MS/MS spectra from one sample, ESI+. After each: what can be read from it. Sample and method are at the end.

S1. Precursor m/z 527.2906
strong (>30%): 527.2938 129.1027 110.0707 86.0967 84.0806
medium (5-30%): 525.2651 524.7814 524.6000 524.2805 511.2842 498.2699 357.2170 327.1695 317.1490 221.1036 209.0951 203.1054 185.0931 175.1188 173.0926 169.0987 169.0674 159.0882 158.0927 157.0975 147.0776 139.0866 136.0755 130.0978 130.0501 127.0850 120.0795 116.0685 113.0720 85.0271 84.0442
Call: Low-mass fragments fit 130.0501 C5H8NO3+, 129.1027 C6H13N2O+, 113.0720 C5H9N2O+, 110.0707 C5H8N3+, 86.0967 C5H12N+, 84.0806 C5H10N+, 84.0442 C4H6NO+. No formula scored well. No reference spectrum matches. It comes off at 132 s.

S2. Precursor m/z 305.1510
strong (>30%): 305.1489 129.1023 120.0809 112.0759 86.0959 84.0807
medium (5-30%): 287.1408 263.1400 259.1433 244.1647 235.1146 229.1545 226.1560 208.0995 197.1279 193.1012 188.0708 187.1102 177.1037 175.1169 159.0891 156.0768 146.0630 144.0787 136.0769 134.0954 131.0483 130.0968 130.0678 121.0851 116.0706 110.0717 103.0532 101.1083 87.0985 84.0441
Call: Best ion formula, uncertain: C16H21N2O4+. This ion alone may not settle the call. It comes off at 148 s.
Peak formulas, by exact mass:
- 84.0441 = C4H6NO+
- 84.0807 = C5H10N+
- 86.0959 = C5H12N+
- 101.1083 = C5H13N2+
- 112.0759 = C6H10NO+
- 116.0706 = C5H10NO2+
- 120.0809 = C8H10N+
- 129.1023 = C6H13N2O+
- 136.0769 = C8H10NO+
- 188.0708 = C11H10NO2+
- 193.1012 = C15H13+
- 197.1279 = C10H17N2O2+
- 208.0995 = C14H12N2+•
- 259.1433 = C15H19N2O2+ loss of CH2O2
- 263.1400 = C14H19N2O3+ loss of C2H2O
- 287.1408 = C16H19N2O3+ loss of H2O
- 305.1489 = precursor

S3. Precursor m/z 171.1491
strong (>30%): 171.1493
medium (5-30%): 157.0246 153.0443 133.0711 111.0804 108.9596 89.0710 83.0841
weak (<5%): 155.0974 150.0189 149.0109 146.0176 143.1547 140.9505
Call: Best ion formula, uncertain: C9H19N2O+. It comes off at 175 s.

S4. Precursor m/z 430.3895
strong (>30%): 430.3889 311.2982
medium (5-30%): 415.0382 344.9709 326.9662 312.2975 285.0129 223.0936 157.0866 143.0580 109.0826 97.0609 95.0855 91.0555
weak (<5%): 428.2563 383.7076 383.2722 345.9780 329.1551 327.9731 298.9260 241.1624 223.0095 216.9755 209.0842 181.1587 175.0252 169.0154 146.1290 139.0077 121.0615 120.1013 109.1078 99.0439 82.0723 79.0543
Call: Best ion formula, uncertain: C25H52NO4+. This scan alone may not settle the call. Much of the strong signal is not assigned to this ion. It comes off at 361 s.

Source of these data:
Organism: Eggerthella lenta
Mass spectrometer: maXis
Preparation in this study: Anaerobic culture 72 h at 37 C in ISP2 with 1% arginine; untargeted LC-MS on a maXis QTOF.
Time: 72 h
Strain: AB12n2
Setting: anaerobic, 37 C
Medium: ISP2 with 1% arginine
Method: maXis
Title: UCSF E lenta cultures of 30 isolates
Repository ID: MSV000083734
